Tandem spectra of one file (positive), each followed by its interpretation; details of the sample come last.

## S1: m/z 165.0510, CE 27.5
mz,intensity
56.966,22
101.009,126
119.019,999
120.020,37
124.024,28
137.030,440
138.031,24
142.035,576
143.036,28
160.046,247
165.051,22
Likely magnesium adduct ion: MgC6H9N2O2+.

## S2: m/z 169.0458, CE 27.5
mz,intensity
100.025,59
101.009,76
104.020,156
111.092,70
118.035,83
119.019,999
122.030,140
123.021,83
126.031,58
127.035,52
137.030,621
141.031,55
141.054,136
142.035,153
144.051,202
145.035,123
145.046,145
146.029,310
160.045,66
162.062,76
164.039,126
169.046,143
Neutral losses: HCN to 142.035. Formula: undetermined. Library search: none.

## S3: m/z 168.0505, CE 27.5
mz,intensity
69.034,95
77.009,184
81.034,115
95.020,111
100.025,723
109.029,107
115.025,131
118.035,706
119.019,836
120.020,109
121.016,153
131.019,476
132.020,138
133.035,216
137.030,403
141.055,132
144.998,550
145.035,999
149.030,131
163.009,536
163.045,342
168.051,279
Formula: undetermined. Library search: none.

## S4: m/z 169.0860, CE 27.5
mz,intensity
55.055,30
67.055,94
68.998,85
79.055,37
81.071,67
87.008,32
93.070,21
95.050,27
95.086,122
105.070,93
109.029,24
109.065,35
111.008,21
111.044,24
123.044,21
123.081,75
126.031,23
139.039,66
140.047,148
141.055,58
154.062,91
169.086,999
Likely 6-butan-2-yl-4-hydroxypyran-2-one, CCC(C)c1cc(O)cc(=O)o1 (C9H12O3, [M+H]+).
Fragment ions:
- 169.086 C9H13O3+ precursor
- 154.062 C8H10O3+•
- 141.055 C7H9O3+ (C2H4 lost)
- 140.047 C7H8O3+•
- 139.039 C7H7O3+ (C2H6 lost)
- 126.031 C6H6O3+•
- 123.081 C8H11O+ (CH2O2 lost)
- 123.044 C7H7O2+ (C2H6O lost)
- 111.044 C6H7O2+ (C3H6O lost)
- 111.008 C5H3O3+ (*c1cc(O)cc(=O)o1)
- 109.065 C7H9O+ (C2H4O2 lost)
- 109.029 C6H5O2+ (C3H8O lost)
- 105.070 C8H9+ (CH2O2 + H2O lost)
- 95.086 C7H11+ (C2H2O3 lost)
- 95.050 C6H7O+ (C3H6O2 lost)
- 93.070 C7H9+ (C2H4O3 lost)
- 87.008 C3H3O3+ (C6H10 lost)
- 81.071 C6H9+ (C3H4O3 lost)
- 79.055 C6H7+ (C3H6O3 lost)
- 68.998 C3HO2+ (C6H12O lost)
- 67.055 C5H7+ (C4H6O3 lost)
- 55.055 C4H7+ (C5H6O3 lost)
Ranked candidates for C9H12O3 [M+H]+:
- 6-butan-2-yl-4-hydroxypyran-2-one, CCC(C)c1cc(O)cc(=O)o1, p=0.71
- not listed, p=0.29

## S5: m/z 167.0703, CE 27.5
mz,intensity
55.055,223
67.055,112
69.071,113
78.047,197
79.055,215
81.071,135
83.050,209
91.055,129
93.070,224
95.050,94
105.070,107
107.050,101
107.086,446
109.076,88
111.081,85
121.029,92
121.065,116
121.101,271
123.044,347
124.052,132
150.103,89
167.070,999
C9H11O3+; most likely C9H10O3 as [M+H]+. No structure assigned.
Fragment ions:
- 167.070 C9H11O3+ precursor
- 124.052 C7H8O2+•
- 123.044 C7H7O2+ (C2H4O lost)
- 121.065 C8H9O+ (CH2O2 lost)
- 121.029 C7H5O2+ (C2H6O lost)
- 111.081 C7H11O+ (C2O2 lost)
- 107.050 C7H7O+ (C2H4O2 lost)
- 105.070 C8H9+ (CH2O3 lost)
- 95.050 C6H7O+ (C3H4O2 lost)
- 93.070 C7H9+ (C2H2O3 lost)
- 91.055 C7H7+ (C2H4O3 lost)
- 83.050 C5H7O+ (C4H4O2 lost)
- 81.071 C6H9+ (C3H2O3 lost)
- 79.055 C6H7+ (C3H4O3 lost)
- 78.047 C6H6+•
- 69.071 C5H9+ (C4H2O3 lost)
- 67.055 C5H7+ (C4H4O3 lost)
- 55.055 C4H7+ (C5H4O3 lost)
Ranked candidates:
- 3,4-Dimethoxybenzaldehyde, COc1ccc(C=O)cc1OC as [M+H]+, p=0.09
- COc1cc(CO)cc(OC)c1O as [M+H-H2O]+, p=0.05
- not listed, p=0.86

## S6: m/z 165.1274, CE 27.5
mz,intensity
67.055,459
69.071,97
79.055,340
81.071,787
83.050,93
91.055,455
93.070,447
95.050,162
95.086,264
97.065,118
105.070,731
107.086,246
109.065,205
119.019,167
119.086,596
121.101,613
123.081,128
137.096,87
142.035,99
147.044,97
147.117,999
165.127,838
C11H17O+; most likely C11H16O as [M+H]+. No structure assigned. Class: Organooxygen compounds.
Fragment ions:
- 165.127 C11H17O+ precursor
- 147.117 C11H15+ (H2O lost)
- 137.096 C9H13O+ (C2H4 lost)
- 123.081 C8H11O+ (C3H6 lost)
- 121.101 C9H13+ (C2H4O lost)
- 119.086 C9H11+ (C2H6O lost)
- 109.065 C7H9O+ (C4H8 lost)
- 107.086 C8H11+ (C3H6O lost)
- 105.070 C8H9+ (C3H8O lost)
- 97.065 C6H9O+ (C5H8 lost)
- 95.086 C7H11+ (C4H6O lost)
- 95.050 C6H7O+ (C5H10 lost)
- 93.070 C7H9+ (C4H8O lost)
- 91.055 C7H7+ (C4H10O lost)
- 83.050 C5H7O+ (C6H10 lost)
- 81.071 C6H9+ (C5H8O lost)
- 79.055 C6H7+ (C5H10O lost)
- 69.071 C5H9+ (C6H8O lost)
- 67.055 C5H7+ (C6H10O lost)
Ranked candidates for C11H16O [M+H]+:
- bicyclo[5.3.1]undec-7-en-2-one, O=C1CCCCC2=CCCC1C2, p=0.10
- not listed, p=0.90

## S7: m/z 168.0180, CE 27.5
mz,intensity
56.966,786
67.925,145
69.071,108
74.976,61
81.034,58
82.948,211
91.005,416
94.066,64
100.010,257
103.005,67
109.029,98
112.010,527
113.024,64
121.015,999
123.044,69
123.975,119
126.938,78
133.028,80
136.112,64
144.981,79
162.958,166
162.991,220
Formula: undetermined. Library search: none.

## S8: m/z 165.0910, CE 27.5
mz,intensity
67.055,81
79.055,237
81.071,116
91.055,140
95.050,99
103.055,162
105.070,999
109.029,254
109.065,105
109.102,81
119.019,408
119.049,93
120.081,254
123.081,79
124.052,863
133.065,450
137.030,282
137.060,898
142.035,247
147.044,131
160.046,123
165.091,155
Neutral losses: C2H4 to 137.060, CH4O to 133.065, C4H8 to 109.029, C2H4O2 to 105.070. Candidate ion formulas, none certain: C10H13O2+ (score 0.84, explains 57%). If C10H13O2+: fragments: 137.060 C8H9O2+, 133.065 C9H9O+, 123.081 C8H11O+, 119.049 C8H7O+, 109.102 C8H13+, 109.065 C7H9O+, 109.029 C6H5O2+, 105.070 C8H9+, 103.055 C8H7+, 95.050 C6H7O+, 91.055 C7H7+, 81.071 C6H9+, 79.055 C6H7+, 67.055 C5H7+. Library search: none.

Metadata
Organism listed for the study: Indigofera bungeana
Mass spectrometer: Q Exactive
Project: Reference metabolome of Indigofera bungeana, several tissues, redundant spectra removed
